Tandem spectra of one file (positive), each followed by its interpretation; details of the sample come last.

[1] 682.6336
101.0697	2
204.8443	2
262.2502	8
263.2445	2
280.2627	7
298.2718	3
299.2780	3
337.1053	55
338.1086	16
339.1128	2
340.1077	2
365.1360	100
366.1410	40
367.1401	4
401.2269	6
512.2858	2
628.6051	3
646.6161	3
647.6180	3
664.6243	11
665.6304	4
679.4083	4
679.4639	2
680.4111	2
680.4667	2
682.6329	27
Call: Composition C42H84NO5+; not identified further. tR 9.7 min.

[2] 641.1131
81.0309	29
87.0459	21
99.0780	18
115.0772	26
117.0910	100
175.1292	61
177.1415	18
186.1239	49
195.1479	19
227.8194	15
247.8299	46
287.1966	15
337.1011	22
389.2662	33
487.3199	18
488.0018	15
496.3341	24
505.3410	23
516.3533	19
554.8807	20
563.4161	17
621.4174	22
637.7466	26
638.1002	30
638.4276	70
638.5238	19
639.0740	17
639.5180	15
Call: Ion formula probably C30H25O16+. This scan alone may not settle the call. Much of the strong signal is not assigned to this ion. tR 9.7 min.

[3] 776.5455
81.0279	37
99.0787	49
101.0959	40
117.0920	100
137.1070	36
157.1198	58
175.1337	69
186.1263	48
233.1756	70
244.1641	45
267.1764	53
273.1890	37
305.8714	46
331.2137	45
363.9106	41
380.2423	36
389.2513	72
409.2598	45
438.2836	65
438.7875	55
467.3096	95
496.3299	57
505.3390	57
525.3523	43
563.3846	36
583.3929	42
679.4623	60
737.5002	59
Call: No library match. Formula: undetermined. Low-mass fragments fit 137.1070 C8H13N2+. tR 9.8 min.

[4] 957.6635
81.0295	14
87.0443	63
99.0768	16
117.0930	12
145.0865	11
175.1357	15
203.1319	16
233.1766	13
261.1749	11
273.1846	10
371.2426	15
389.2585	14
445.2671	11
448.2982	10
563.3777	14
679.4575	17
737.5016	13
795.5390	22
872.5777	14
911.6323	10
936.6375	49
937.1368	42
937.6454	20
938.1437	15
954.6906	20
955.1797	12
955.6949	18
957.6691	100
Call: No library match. Formula: undetermined. Low-mass fragments fit 145.0865 C7H13O3+, 87.0443 C4H7O2+. tR 9.8 min.

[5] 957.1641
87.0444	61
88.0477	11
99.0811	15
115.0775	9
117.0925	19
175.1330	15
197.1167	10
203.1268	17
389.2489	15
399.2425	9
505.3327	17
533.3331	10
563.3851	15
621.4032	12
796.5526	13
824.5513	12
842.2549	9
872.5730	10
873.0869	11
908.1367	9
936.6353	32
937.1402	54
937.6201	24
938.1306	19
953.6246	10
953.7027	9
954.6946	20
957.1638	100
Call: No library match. Formula: undetermined. Low-mass fragments fit 99.0811 C6H11O+, 87.0444 C4H7O2+. tR 9.9 min.

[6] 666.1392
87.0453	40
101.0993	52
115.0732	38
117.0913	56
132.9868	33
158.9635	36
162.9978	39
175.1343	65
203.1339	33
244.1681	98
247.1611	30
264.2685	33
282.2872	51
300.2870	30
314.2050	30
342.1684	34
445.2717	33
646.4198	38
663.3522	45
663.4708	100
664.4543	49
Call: Likely inorganic or metal-containing ion. This scan alone may not settle the call. tR 9.9 min.

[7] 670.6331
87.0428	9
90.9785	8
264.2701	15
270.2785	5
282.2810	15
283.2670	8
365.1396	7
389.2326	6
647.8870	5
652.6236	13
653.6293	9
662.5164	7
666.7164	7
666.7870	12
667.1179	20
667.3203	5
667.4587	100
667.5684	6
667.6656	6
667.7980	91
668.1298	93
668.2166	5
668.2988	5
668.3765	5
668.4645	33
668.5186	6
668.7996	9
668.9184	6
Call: Ion formula probably C41H84NO5+. Much of the strong signal is not assigned to this ion. tR 9.9 min.

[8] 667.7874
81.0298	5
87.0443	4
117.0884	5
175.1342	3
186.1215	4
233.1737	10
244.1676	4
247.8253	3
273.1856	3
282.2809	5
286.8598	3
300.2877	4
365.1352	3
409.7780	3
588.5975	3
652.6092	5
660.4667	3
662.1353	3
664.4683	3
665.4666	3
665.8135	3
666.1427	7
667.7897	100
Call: Likely inorganic or metal-containing ion. This scan alone may not settle the call. tR 9.9 min.

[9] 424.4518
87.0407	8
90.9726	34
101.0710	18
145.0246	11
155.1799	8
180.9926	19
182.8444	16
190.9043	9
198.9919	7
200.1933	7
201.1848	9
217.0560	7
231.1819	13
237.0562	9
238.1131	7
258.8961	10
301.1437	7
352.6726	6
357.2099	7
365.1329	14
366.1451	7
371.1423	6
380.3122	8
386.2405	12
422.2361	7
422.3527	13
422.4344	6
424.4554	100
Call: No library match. Formula: undetermined. Low-mass fragments fit 155.1799 C11H23+, 101.0710 C4H9N2O+. tR 9.9 min.

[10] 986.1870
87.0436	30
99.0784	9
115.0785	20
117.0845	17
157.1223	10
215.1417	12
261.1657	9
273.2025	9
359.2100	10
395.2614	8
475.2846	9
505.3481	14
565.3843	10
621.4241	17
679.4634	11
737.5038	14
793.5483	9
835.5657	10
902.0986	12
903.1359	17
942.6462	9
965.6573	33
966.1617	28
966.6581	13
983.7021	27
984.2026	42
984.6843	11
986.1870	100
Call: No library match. Formula: undetermined. Low-mass fragments fit 157.1223 C9H17O2+, 87.0436 C4H7O2+. tR 10.0 min.

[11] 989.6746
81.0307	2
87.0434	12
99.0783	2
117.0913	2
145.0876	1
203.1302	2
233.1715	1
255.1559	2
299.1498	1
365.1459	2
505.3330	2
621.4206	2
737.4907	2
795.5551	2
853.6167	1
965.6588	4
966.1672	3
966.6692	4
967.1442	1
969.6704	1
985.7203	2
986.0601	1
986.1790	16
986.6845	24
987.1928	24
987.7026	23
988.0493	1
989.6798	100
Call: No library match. Formula: undetermined. Low-mass fragments fit 117.0913 C6H13O2+, 87.0434 C4H7O2+. tR 10.0 min.

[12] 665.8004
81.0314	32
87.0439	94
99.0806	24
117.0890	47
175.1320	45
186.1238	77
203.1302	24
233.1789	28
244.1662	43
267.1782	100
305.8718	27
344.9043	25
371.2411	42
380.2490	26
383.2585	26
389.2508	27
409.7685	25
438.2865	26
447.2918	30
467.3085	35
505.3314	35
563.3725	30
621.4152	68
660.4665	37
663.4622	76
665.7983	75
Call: Likely inorganic or metal-containing ion. This scan alone may not settle the call. tR 10.1 min.

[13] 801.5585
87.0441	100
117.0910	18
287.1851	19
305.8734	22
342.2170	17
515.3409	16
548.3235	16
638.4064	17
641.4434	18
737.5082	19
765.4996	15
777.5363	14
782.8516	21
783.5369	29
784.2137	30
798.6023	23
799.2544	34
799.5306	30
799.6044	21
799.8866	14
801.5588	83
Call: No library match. Formula: undetermined. Low-mass fragments fit 117.0910 C6H13O2+, 87.0441 C4H7O2+. tR 10.1 min.

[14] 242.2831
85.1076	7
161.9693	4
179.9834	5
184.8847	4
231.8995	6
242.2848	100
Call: Ion formula probably C16H36N+. tR 10.1 min.

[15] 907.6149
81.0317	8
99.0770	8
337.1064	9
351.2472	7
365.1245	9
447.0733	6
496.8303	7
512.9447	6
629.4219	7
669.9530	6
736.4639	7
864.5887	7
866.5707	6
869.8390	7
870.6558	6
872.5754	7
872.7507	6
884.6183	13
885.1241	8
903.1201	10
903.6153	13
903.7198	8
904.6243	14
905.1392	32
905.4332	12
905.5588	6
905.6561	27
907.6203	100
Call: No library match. Formula: undetermined. Losses from the precursor: H2O + NH3 to 872.5754. tR 10.2 min.

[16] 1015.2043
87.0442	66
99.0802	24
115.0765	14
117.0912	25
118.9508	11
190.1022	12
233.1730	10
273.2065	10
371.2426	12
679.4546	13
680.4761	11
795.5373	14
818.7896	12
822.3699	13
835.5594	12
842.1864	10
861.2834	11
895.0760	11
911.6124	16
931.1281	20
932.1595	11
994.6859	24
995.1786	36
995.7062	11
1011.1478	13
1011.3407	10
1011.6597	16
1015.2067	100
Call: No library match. Formula: undetermined. Low-mass fragments fit 117.0912 C6H13O2+, 87.0442 C4H7O2+. tR 10.2 min.

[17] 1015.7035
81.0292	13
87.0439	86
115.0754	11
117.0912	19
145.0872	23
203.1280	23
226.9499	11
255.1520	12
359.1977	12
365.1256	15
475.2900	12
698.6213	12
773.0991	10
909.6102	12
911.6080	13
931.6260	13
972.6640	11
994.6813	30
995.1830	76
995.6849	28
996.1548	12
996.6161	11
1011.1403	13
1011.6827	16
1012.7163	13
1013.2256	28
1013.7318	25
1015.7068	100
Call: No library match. Formula: undetermined. Low-mass fragments fit 117.0912 C6H13O2+, 115.0754 C6H11O2+, 87.0439 C4H7O2+. tR 10.2 min.

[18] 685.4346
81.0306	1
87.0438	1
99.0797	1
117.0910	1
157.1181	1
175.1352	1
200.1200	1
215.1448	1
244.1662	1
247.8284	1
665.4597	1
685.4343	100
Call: Ion formula probably C42H63NaO4P+. Another ion of the same compound would help confirm this. tR 10.3 min.

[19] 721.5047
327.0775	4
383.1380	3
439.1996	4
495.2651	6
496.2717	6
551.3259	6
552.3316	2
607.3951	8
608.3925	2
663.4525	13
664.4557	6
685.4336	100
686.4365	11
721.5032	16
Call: Ion formula probably C44H70N2O4P+. Another ion of the same compound would help confirm this. Much of the strong signal is not assigned to this ion. tR 10.3 min.

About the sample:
Species: Homo sapiens
Acquired on: maXis
Study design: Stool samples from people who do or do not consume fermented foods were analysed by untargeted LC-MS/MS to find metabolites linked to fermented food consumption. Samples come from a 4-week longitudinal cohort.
Material: feces
Project: Danone fermentation study
